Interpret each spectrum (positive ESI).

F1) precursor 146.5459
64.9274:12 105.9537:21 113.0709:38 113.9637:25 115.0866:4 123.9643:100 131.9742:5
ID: Likely inorganic or metal-containing ion. Elutes at 12.0 min.

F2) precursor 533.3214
397.2705:100[C24H38NaO3+]
ID: Tentative composition C32H46NaO5+. Another ion of the same compound would help confirm this. Elutes at 8.3 min.

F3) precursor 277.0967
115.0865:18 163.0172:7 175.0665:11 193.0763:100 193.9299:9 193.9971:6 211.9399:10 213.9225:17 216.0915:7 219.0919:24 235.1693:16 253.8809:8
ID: By mass alone: 115.0865 C5H11N2O+. Formula candidates: C17H13N2O2+ (score 0.31, explains 41%). Elutes at 12.6 min.

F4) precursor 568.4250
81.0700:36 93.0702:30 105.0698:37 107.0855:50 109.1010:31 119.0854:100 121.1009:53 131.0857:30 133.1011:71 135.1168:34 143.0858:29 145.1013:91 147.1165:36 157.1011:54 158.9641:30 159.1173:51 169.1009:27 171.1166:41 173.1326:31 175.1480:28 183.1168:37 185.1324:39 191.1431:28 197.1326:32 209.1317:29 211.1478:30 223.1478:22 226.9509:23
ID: By mass alone: 173.1326 C13H17+, 171.1166 C13H15+, 169.1009 C13H13+, 157.1011 C12H13+, 147.1165 C11H15+, 145.1013 C11H13+, 143.0858 C11H11+, 135.1168 C10H15+, 133.1011 C10H13+, 131.0857 C10H11+, 121.1009 C9H13+, 119.0854 C9H11+, 109.1010 C8H13+, 107.0855 C8H11+, 105.0698 C8H9+, 93.0702 C7H9+, 81.0700 C6H9+. Formula candidates: C36H59NO2P+ (score 0.23, explains 96%). Elutes at 9.8 min.

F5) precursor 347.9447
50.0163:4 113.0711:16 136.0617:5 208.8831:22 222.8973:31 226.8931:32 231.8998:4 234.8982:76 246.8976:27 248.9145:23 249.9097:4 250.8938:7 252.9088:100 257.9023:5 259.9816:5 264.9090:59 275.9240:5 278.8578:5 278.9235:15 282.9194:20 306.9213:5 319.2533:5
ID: Likely inorganic or metal-containing ion. Elutes at 12.7 min.

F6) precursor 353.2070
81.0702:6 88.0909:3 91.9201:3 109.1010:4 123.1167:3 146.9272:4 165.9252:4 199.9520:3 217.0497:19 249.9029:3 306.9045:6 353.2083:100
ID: By mass alone: 123.1167 C9H15+, 109.1010 C8H13+, 81.0702 C6H9+. Elutes at 7.7 min.

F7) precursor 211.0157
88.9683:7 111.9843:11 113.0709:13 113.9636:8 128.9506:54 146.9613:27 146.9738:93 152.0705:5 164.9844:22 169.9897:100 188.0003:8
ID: Likely inorganic or metal-containing ion. Elutes at 12.7 min.

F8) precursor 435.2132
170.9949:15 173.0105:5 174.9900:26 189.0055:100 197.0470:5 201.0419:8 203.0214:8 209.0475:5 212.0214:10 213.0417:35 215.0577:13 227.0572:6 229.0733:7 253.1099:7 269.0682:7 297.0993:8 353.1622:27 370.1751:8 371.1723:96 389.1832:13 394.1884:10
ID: Probably not a sample metabolite as such: calcium adduct ion, CaC18H37NO8+. Elutes at 7.6 min.

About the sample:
Organism or sample type: Mandrillus sphinx
Mass spectrometer: Q Exactive
Material: feces
Method: LC-MS/MS, Q Exactive, DDA
Extract: 50% methanol
Data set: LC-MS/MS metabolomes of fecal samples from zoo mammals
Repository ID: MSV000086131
